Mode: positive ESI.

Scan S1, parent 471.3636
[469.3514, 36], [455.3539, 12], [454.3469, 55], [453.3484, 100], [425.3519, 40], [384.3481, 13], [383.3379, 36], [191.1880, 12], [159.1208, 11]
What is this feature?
Ion formula probably C29H47N2O3+. This scan alone may not settle the call. Eluted at 472 s.

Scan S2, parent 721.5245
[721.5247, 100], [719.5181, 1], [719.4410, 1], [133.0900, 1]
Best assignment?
Ion formula probably C40H74NaO9+. This ion alone may not settle the call. Eluted at 465 s.

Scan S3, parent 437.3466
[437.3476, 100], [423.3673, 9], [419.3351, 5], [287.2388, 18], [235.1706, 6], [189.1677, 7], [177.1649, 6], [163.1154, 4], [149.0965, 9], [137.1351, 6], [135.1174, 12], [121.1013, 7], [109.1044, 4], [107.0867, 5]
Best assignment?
The ion is C30H45O2+. Likely class: Prenol lipids. This scan alone may not settle the call. Estimated probability 0.95. Eluted at 534 s.
Fragment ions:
107.0867 C8H11+
121.1013 C9H13+
135.1174 C10H15+
149.0965 C10H13O+
177.1649 C13H21+
235.1706 C15H23O2+
287.2388 C20H31O+
419.3351 C30H43O+ (H2O lost)
Ranked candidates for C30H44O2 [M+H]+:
CC1CCC2(C)CCC3(C)C(=CC(=O)C4C5(C)C=CC(=O)C(C)(C)C5CCC43C)C2C1C (in silico) 5%
CC1(C)CCC2(C)CCC3(C)C(=CC(=O)C4C5(C)C=CC(=O)C(C)(C)C5CCC43C)C2C1 (in silico) 5%
not listed 90%

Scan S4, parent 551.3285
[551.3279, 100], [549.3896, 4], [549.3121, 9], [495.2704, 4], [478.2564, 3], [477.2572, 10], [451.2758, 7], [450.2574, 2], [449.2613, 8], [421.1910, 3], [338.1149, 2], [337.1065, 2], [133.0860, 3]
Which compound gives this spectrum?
Likely formula C33H43FN2O4 ([M+H]+, ion C33H44FN2O4+). This scan alone may not settle the call. Estimated probability 0.71. Eluted at 504 s.
Fragment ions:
421.1910 C25H26FN2O3+
450.2574 C32H33FN+
477.2572 C29H34FN2O3+ (C4H10O lost)
495.2704 C29H36FN2O4+ (C4H8 lost)
551.3279 C33H44FN2O4+ (precursor)
Ranked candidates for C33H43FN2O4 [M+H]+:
Cc1nc2c(cc(C3CCC(C)(C)CC3)n2C)c(-c2cc(F)c3c(c2C)CCCO3)c1C(OC(C)(C)C)C(=O)O 27%
not listed 73%

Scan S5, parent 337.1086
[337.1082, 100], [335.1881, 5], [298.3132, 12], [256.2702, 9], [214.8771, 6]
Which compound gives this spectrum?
Ion formula probably C18H18NaO5+. This scan alone may not settle the call. Eluted at 545 s.

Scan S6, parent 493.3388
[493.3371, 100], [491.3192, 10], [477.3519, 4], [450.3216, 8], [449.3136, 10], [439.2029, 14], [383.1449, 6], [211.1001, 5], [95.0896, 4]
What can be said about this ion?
Ion formula probably C29H46N2NaO3+. This ion alone may not settle the call. Eluted at 482 s.

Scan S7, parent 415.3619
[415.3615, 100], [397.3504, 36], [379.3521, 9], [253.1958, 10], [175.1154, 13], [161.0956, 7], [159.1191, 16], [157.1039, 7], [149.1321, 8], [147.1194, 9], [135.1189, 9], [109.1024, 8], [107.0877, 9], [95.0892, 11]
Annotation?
The ion is C28H47O2+. This scan alone may not settle the call. Eluted at 548 s.

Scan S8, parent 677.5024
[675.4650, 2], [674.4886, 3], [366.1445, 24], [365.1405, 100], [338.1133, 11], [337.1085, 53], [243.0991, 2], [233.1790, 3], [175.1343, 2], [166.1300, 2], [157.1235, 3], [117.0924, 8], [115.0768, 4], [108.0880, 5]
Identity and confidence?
Ion formula probably C37H70N2NaO7+. This scan alone may not settle the call. Eluted at 540 s.

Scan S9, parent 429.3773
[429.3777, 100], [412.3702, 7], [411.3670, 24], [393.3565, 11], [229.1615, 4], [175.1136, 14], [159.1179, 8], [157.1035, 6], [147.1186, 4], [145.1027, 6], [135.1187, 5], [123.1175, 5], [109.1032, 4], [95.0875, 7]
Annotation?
[M+H]+ of C29H48O2; a weak lead is CCC(CCC(C)C1CCC2C3C(=O)C=C4CC(O)CCC4(C)C3CCC12C)C(C)C or something close to it. Likely class: Steroids and steroid derivatives. Estimated probability 0.51. Eluted at 563 s.
Fragment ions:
95.0875 C7H11+
109.1032 C8H13+
123.1175 C9H15+
135.1187 C10H15+
145.1027 C11H13+
147.1186 C11H15+
159.1179 C12H15+
175.1136 C12H15O+
229.1615 C16H21O+
393.3565 C29H45+ (2 H2O lost)
411.3670 C29H47O+ (H2O lost)
429.3777 C29H49O2+ (precursor)
Ranked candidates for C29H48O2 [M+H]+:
CCC(CCC(C)C1CCC2C3C(=O)C=C4CC(O)CCC4(C)C3CCC12C)C(C)C 35%
CCC(CCC(C)C1CCC2C3C(C=O)=C4CC(O)CCC4(C)C3CCC12C)C(C)C 7%
Stigmastane-3,6-dione, CCC(CCC(C)C1CCC2C3CC(=O)C4CC(=O)CCC4(C)C3CCC12C)C(C)C 5%
not listed 53%

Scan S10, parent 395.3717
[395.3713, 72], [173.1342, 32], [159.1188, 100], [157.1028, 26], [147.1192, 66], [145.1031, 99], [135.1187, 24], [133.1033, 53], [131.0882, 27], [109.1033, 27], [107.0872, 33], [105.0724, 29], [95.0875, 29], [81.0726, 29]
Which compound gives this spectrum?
Ion formula probably C29H47+. Likely class: Steroids and steroid derivatives. This scan alone may not settle the call. Estimated probability 0.83. Eluted at 555 s.
Fragment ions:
95.0875 C7H11+
107.0872 C8H11+
133.1033 C10H13+
135.1187 C10H15+
145.1031 C11H13+
157.1028 C12H13+
159.1188 C12H15+
173.1342 C13H17+
395.3713 C29H47+ (precursor)
Ranked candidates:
Ikshusterol, CCC(CCC(C)C1CCC2C3C(O)C=C4CC(O)CCC4(C)C3CCC12C)C(C)C as [M+H-2H2O]+ 13%
Stigmast-4-ene-3,6-diol, CCC(CCC(C)C1CCC2C3CC(O)C4=CC(O)CCC4(C)C3CCC12C)C(C)C as [M+H-2H2O]+ 3%
CCC(CCC(C)C1CCC2C3C=CC4=CC=CCC4(C)C3CCC12C)C(C)C as [M+H]+ 3%
not listed 81%

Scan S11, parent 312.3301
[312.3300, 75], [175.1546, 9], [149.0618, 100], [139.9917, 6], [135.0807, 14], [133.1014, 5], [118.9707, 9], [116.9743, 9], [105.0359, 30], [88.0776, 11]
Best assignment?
The ion is C20H42NO+. This scan alone may not settle the call. Some main peaks are unassigned, so the spectrum may be mixed. Eluted at 533 s.

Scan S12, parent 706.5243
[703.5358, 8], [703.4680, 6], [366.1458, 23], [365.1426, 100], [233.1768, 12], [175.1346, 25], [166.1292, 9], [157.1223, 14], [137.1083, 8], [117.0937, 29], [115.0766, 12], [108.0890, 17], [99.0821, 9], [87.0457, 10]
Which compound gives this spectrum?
Small ions: 137.1083 C8H13N2+, 87.0457 C4H7O2+. Eluted at 551 s.

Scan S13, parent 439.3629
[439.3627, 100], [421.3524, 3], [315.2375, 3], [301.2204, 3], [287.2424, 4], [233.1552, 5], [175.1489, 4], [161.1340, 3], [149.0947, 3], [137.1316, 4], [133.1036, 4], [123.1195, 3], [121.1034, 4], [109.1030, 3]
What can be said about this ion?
Likely formula C30H46O2 ([M+H]+, ion C30H47O2+). Likely class: Prenol lipids. This scan alone may not settle the call. Estimated probability 0.87. Eluted at 545 s.
Fragment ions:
109.1030 C8H13+
137.1316 C10H17+
149.0947 C10H13O+
161.1340 C12H17+
175.1489 C13H19+
233.1552 C15H21O2+
301.2204 C20H29O2+
439.3627 C30H47O2+ (precursor)
Ranked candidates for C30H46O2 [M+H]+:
Olean-12-ene-3,11-dione, CC1(C)CCC2(C)CCC3(C)C(=CC(=O)C4C5(C)CCC(=O)C(C)(C)C5CCC43C)C2C1 24%
CC1CCC2(C)CCC3(C)C(=CC(=O)C4C5(C)CCC(=O)C(C)(C)C5CCC43C)C2C1C 13%
CC1(CO)CCC2(C)CCC3(C)C(=CC(=O)C4C5(C)CC=CC(C)(C)C5CCC43C)C2C1 10%
not listed 53%

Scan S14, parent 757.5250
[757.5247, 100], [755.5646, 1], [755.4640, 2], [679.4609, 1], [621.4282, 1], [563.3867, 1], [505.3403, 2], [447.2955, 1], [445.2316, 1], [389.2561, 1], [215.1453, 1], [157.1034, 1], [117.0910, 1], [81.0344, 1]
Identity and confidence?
Ion formula probably C42H75N2NaO6P+. This ion alone may not settle the call. Estimated probability 0.87. Eluted at 563 s.
Fragment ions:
81.0344 C5H5O+
117.0910 C6H13O2+
215.1453 C15H19O+
757.5247 C42H75N2NaO6P+ (precursor)

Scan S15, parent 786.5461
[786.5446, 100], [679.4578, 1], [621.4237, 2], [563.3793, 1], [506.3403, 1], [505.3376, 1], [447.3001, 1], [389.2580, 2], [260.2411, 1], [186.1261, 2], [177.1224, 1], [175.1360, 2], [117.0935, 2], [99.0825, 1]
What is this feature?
A weak lead: PC O-36:6, C44H78NO7P, [M+Na]+. This ion alone may not settle the call. Estimated probability 0.67. Eluted at 574 s.
Fragment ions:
99.0825 C6H11O+
786.5446 C44H78NNaO7P+ (precursor)

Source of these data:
Organism or sample type: Homo sapiens
MS platform: maXis
Preparation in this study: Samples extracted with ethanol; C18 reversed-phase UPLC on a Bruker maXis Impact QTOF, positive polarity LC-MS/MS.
Clinical group: healthy late preterm infant
Material: skin swab
Method: C18 RP-UPLC maXis Impact positive mode
